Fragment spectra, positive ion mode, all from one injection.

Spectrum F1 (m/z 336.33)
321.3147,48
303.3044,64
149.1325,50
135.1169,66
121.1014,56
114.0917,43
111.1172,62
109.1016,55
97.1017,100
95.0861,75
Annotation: By mass alone: 135.1169 C10H15+, 121.1014 C9H13+, 114.0917 C6H12NO+, 111.1172 C8H15+, 109.1016 C8H13+, 97.1017 C7H13+, 95.0861 C7H11+. No confident formula. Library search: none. Retention 47.2 min.

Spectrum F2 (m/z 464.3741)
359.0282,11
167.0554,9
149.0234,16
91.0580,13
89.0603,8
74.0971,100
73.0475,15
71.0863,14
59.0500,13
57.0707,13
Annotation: By mass alone: 89.0603 C4H9O2+, 74.0971 C4H12N+, 71.0863 C5H11+, 59.0500 C3H7O+. No confident formula. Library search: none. Retention 47.2 min.

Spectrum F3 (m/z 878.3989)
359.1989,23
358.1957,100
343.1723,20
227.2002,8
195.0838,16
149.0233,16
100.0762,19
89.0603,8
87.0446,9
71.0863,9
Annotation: By mass alone: 100.0762 C5H10NO+, 89.0603 C4H9O2+, 87.0446 C4H7O2+, 71.0863 C5H11+. No confident formula. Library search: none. Retention 47.2 min.

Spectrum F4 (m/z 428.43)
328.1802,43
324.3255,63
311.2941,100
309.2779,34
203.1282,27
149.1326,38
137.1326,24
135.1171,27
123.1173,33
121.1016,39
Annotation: By mass alone: 149.1326 C11H17+, 137.1326 C10H17+, 135.1171 C10H15+, 123.1173 C9H15+, 121.1016 C9H13+. No confident formula. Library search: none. Retention 47.2 min.

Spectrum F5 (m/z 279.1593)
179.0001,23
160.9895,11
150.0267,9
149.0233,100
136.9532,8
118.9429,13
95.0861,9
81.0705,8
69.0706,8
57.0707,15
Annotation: By mass alone: 95.0861 C7H11+, 81.0705 C6H9+, 69.0706 C5H9+, 57.0707 C4H9+. No confident formula. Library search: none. Retention 47.3 min.

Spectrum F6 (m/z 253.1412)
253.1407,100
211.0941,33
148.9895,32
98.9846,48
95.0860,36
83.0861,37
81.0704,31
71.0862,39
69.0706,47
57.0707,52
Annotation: By mass alone: 95.0860 C7H11+, 83.0861 C6H11+, 81.0704 C6H9+, 71.0862 C5H11+, 69.0706 C5H9+, 57.0707 C4H9+. No confident formula. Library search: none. Retention 47.3 min.

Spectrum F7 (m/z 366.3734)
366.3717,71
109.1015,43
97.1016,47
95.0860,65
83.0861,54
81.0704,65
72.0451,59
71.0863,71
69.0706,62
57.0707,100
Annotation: By mass alone: 109.1015 C8H13+, 97.1016 C7H13+, 95.0860 C7H11+, 83.0861 C6H11+, 81.0704 C6H9+, 72.0451 C3H6NO+, 71.0863 C5H11+, 69.0706 C5H9+, 57.0707 C4H9+. No confident formula. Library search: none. Retention 47.3 min.

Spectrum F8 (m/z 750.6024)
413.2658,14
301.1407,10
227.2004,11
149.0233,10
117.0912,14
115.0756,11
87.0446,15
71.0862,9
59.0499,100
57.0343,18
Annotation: By mass alone: 117.0912 C6H13O2+, 115.0756 C6H11O2+, 87.0446 C4H7O2+, 71.0862 C5H11+, 59.0499 C3H7O+, 57.0343 C3H5O+. No confident formula. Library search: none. Retention 47.3 min.

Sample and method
Sample origin: Theonella swinhoei
Mass spectrometer: Q Exactive
Preparation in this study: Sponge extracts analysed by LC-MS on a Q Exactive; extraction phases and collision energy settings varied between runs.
Data set: Theonella swinhoei (white chemotype)
